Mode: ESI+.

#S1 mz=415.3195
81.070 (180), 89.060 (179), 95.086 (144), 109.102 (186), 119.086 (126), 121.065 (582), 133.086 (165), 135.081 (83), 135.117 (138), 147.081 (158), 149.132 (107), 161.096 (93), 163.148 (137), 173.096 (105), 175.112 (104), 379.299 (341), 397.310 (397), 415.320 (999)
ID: Small ions: 163.148 C12H19+, 149.132 C11H17+, 135.117 C10H15+, 135.081 C9H11O+, 133.086 C6H13O3+, 121.065 C8H9O+, 119.086 C9H11+, 109.102 C8H13+, 95.086 C7H11+, 89.060 C4H9O2+, 81.070 C6H9+. Formula: undetermined. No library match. Eluted at 6.6 min.

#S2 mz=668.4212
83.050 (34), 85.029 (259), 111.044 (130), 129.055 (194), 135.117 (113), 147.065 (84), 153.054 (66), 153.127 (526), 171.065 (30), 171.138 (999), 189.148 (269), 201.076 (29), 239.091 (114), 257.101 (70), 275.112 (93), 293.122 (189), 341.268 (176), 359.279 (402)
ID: Small ions: 153.127 C10H17O+, 153.054 C8H9O3+, 135.117 C10H15+, 129.055 C6H9O3+, 111.044 C6H7O2+, 85.029 C4H5O2+. Formula: undetermined. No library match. Eluted at 6.6 min.

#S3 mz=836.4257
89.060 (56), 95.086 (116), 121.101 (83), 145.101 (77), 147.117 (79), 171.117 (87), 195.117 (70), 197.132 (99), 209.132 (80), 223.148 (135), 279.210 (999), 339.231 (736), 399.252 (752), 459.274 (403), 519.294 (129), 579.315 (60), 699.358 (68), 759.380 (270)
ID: Small ions: 171.117 C13H15+, 147.117 C11H15+, 145.101 C11H13+, 121.101 C9H13+, 95.086 C7H11+, 89.060 C4H9O2+. Formula: undetermined. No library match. Eluted at 6.7 min.

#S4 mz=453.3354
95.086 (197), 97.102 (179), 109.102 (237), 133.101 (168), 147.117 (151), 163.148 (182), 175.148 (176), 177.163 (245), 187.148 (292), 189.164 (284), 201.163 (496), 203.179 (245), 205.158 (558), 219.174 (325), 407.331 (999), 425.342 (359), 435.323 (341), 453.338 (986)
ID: Small ions: 163.148 C12H19+, 147.117 C11H15+, 133.101 C10H13+, 109.102 C8H13+, 97.102 C7H13+, 95.086 C7H11+. Formula: undetermined. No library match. Eluted at 6.8 min.

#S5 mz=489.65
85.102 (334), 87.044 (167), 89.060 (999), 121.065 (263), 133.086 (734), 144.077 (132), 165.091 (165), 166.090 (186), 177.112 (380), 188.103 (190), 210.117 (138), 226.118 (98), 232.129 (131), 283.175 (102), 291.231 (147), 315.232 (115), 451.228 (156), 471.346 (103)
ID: Small ions: 144.077 C5H10N3O2+, 133.086 C6H13O3+, 121.065 C8H9O+, 89.060 C4H9O2+, 87.044 C4H7O2+, 85.102 C6H13+. Formula: undetermined. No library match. Eluted at 6.9 min.

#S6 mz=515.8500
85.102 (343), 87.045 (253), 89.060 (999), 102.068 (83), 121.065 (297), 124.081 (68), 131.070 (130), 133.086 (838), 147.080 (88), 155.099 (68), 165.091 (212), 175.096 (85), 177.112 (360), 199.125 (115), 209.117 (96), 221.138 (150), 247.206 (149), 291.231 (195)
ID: Small ions: 133.086 C6H13O3+, 131.070 C6H11O3+, 121.065 C8H9O+, 89.060 C4H9O2+, 87.045 C4H7O2+, 85.102 C6H13+. Formula: undetermined. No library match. Eluted at 7.0 min.

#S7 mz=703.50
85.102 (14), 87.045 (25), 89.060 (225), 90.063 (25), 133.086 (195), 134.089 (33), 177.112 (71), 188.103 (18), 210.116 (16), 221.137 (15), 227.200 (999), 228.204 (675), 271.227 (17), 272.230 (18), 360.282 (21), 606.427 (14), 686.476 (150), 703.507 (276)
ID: Tentatively CCCCCCCCCCCC(=O)OCCOCCOCCOCCOCCOCCOCCOCCOCCOCCOCCO or a related isomer (C34H68O13, [M+NH4]+). What was isolated is the M+1 isotope of that ion. Confidence 0.55. Eluted at 7.0 min.

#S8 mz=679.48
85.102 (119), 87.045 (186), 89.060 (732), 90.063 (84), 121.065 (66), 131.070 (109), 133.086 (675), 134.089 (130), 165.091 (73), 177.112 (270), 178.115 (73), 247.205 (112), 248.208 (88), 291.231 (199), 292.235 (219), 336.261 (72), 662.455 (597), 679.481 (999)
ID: Ion formula probably C35H68NO11+. What was isolated is the M+1 isotope of that ion. Confidence 0.73. Eluted at 7.1 min.

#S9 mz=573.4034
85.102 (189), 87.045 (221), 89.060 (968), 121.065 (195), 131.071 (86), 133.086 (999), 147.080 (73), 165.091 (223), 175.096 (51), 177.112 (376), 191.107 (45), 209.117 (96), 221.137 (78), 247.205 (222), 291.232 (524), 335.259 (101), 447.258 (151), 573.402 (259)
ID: Small ions: 133.086 C6H13O3+, 131.071 C6H11O3+, 121.065 C8H9O+, 89.060 C4H9O2+, 87.045 C4H7O2+, 85.102 C6H13+. Formula: undetermined. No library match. Eluted at 7.2 min.

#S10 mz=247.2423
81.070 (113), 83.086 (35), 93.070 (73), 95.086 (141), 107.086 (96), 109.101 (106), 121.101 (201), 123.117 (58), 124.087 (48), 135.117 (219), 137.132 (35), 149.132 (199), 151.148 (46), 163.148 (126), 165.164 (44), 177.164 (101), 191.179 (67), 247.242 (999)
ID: Small ions: 165.164 C12H21+, 163.148 C12H19+, 151.148 C11H19+, 149.132 C11H17+, 137.132 C10H17+, 135.117 C10H15+, 123.117 C9H15+, 121.101 C9H13+, 109.101 C8H13+, 107.086 C8H11+, 95.086 C7H11+, 93.070 C7H9+, 83.086 C6H11+, 81.070 C6H9+. Formula: undetermined. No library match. Eluted at 7.2 min.

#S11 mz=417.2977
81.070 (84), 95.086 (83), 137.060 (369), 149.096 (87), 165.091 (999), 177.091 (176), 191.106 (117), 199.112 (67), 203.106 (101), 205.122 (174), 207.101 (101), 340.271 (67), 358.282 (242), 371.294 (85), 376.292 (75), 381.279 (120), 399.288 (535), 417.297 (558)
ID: Small ions: 149.096 C10H13O+, 95.086 C7H11+, 81.070 C6H9+. Formula: undetermined. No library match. Eluted at 7.2 min.

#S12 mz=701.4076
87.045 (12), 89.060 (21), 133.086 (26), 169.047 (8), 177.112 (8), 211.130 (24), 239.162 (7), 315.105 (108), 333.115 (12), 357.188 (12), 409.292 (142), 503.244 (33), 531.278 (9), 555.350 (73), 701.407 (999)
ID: Small ions: 133.086 C6H13O3+, 89.060 C4H9O2+, 87.045 C4H7O2+. Formula: undetermined. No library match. Eluted at 7.2 min.

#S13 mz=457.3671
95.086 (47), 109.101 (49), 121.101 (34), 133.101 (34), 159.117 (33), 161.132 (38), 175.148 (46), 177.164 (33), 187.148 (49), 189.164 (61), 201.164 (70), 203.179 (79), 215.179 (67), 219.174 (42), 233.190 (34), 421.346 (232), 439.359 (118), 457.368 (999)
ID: Small ions: 161.132 C12H17+, 159.117 C12H15+, 133.101 C10H13+, 121.101 C9H13+, 109.101 C8H13+, 95.086 C7H11+. Formula: undetermined. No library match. Eluted at 7.3 min.

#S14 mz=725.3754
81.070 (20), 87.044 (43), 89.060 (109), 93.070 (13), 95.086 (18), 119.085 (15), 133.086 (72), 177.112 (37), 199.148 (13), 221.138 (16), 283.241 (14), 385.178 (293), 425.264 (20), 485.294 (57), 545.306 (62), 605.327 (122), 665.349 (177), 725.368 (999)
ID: Small ions: 133.086 C6H13O3+, 119.085 C9H11+, 95.086 C7H11+, 89.060 C4H9O2+, 87.044 C4H7O2+, 81.070 C6H9+. Formula: undetermined. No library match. Eluted at 7.3 min.

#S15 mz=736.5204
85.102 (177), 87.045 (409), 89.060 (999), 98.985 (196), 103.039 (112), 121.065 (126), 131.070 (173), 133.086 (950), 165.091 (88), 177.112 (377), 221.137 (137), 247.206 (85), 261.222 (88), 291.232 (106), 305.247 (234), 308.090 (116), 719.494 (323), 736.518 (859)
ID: Small ions: 133.086 C6H13O3+, 131.070 C6H11O3+, 121.065 C8H9O+, 103.039 C4H7O3+, 89.060 C4H9O2+, 87.045 C4H7O2+, 85.102 C6H13+. Formula: undetermined. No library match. Eluted at 7.3 min.

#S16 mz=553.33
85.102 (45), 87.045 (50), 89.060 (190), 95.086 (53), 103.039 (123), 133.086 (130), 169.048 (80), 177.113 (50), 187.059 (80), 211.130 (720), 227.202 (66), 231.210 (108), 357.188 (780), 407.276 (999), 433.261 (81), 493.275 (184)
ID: Small ions: 133.086 C6H13O3+, 103.039 C4H7O3+, 89.060 C4H9O2+. Formula: undetermined. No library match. Eluted at 7.4 min.

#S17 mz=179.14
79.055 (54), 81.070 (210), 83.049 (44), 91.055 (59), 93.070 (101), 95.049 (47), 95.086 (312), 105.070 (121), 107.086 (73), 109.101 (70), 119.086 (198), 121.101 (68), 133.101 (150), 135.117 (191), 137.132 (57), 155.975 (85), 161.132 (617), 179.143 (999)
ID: Small ions: 137.132 C10H17+, 135.117 C10H15+, 133.101 C10H13+, 121.101 C9H13+, 119.086 C9H11+, 109.101 C8H13+, 107.086 C8H11+. Formula: undetermined. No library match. Eluted at 7.4 min.

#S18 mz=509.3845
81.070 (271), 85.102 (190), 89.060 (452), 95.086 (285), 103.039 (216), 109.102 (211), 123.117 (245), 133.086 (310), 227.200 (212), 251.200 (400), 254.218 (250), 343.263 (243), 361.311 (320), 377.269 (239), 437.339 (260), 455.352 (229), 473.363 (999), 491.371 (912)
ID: Small ions: 133.086 C6H13O3+, 123.117 C9H15+, 109.102 C8H13+, 103.039 C4H7O3+, 95.086 C7H11+, 89.060 C4H9O2+, 85.102 C6H13+, 81.070 C6H9+. Formula: undetermined. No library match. Eluted at 7.4 min.

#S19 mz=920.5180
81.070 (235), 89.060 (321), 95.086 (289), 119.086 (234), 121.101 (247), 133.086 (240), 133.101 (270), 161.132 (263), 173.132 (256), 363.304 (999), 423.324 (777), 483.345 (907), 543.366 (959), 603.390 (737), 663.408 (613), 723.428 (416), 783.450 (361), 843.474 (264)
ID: Small ions: 173.132 C13H17+, 161.132 C12H17+, 133.101 C10H13+, 133.086 C6H13O3+, 121.101 C9H13+, 119.086 C9H11+, 95.086 C7H11+, 89.060 C4H9O2+, 81.070 C6H9+. Formula: undetermined. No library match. Eluted at 7.4 min.

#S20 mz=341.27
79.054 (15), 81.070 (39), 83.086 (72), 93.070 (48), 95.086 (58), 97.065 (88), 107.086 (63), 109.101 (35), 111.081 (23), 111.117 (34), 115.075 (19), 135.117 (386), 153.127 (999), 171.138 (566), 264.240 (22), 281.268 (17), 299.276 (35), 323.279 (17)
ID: The ion at 171.138 would be the monomer if this is a proton-bound dimer. Small ions: 153.127 C10H17O+, 135.117 C10H15+, 107.086 C8H11+, 97.065 C6H9O+, 95.086 C7H11+, 83.086 C6H11+. Formula: undetermined. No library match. Eluted at 7.5 min.

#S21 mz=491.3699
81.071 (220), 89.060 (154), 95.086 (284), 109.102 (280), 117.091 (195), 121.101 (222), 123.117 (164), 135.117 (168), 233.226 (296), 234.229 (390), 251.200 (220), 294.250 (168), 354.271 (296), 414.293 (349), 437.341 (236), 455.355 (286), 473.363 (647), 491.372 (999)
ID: Small ions: 135.117 C10H15+, 123.117 C9H15+, 121.101 C9H13+, 117.091 C6H13O2+, 109.102 C8H13+, 95.086 C7H11+, 89.060 C4H9O2+, 81.071 C6H9+. Formula: undetermined. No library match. Eluted at 7.5 min.

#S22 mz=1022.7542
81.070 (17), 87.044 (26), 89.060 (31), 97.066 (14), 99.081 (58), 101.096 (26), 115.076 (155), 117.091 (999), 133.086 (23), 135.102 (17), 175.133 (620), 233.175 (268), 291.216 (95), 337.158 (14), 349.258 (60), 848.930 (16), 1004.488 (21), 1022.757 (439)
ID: Small ions: 117.091 C6H13O2+, 115.076 C6H11O2+, 99.081 C6H11O+. Formula: undetermined. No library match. Eluted at 7.5 min.

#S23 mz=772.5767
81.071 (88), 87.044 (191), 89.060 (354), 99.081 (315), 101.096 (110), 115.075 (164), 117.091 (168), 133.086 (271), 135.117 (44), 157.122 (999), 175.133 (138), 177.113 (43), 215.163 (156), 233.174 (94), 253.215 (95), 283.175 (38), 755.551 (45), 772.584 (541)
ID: Small ions: 157.122 C9H17O2+, 133.086 C6H13O3+, 117.091 C6H13O2+, 115.075 C6H11O2+, 101.096 C6H13O+, 99.081 C6H11O+, 89.060 C4H9O2+, 87.044 C4H7O2+, 81.071 C6H9+. Formula: undetermined. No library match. Eluted at 7.5 min.

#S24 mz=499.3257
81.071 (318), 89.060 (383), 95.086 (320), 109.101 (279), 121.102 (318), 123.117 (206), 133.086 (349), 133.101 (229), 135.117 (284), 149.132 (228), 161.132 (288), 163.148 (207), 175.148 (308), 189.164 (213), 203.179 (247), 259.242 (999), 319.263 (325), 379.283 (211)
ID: Small ions: 163.148 C12H19+, 161.132 C12H17+, 149.132 C11H17+, 135.117 C10H15+, 133.101 C10H13+, 133.086 C6H13O3+, 123.117 C9H15+, 121.102 C9H13+, 109.101 C8H13+, 95.086 C7H11+, 89.060 C4H9O2+, 81.071 C6H9+. Formula: undetermined. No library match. Eluted at 7.5 min.

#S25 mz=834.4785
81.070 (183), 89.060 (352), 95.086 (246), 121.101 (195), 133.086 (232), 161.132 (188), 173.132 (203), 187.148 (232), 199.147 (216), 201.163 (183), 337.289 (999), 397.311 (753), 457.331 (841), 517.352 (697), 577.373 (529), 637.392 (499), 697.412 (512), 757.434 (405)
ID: Small ions: 173.132 C13H17+, 133.086 C6H13O3+, 121.101 C9H13+, 95.086 C7H11+, 89.060 C4H9O2+, 81.070 C6H9+. Formula: undetermined. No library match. Eluted at 7.5 min.

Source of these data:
Source: Homo sapiens
MS platform: Q Exactive
Sample: material: feces; method: Q Exactive
Project: AMG SeedGrant
Tags: fecal, American gut, uk gut
MassIVE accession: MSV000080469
